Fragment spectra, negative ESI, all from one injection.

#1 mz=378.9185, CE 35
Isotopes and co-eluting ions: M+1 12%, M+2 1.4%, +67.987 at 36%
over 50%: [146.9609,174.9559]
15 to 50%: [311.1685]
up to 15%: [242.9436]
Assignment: Likely inorganic or metal-containing ion. Confidence 0.80. RT 720 s.

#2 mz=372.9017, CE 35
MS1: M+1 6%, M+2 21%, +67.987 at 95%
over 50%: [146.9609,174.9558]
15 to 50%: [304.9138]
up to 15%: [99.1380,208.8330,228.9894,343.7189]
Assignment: Likely inorganic or metal-containing ion. Confidence 0.80. RT 726 s.

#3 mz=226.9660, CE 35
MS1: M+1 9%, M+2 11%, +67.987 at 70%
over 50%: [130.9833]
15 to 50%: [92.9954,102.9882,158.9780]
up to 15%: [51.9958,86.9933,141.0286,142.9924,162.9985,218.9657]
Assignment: Likely inorganic or metal-containing ion. This scan alone may not settle the call. Confidence 0.78. RT 735 s.

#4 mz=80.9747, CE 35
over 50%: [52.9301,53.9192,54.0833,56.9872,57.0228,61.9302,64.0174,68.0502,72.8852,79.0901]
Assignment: Likely inorganic or metal-containing ion. Confidence 0.65. RT 757 s.

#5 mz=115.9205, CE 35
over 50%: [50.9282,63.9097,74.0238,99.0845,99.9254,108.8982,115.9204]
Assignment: Likely inorganic or metal-containing ion. Confidence 0.65. RT 759 s.

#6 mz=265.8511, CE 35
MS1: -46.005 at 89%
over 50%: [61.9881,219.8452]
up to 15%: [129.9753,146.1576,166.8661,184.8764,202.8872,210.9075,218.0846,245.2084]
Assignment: Likely inorganic or metal-containing ion. Confidence 0.80. RT 801 s.

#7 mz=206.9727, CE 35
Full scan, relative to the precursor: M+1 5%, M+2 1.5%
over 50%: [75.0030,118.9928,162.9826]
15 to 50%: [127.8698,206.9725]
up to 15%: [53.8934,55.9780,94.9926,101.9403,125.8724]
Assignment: Likely inorganic or metal-containing ion. Confidence 0.80. RT 828 s.

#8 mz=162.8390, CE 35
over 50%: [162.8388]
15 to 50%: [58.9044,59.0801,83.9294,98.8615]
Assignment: Likely inorganic or metal-containing ion. Confidence 0.65. RT 841 s.

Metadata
Organism: Vibrio cholerae
Instrument: Thermo Fusion Orbitrap
Study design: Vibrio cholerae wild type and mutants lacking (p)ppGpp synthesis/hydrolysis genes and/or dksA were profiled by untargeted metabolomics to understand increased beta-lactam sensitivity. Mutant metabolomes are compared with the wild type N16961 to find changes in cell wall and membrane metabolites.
Material: bacterial cells
Method: rp neg
Strain: N16961 background
Title: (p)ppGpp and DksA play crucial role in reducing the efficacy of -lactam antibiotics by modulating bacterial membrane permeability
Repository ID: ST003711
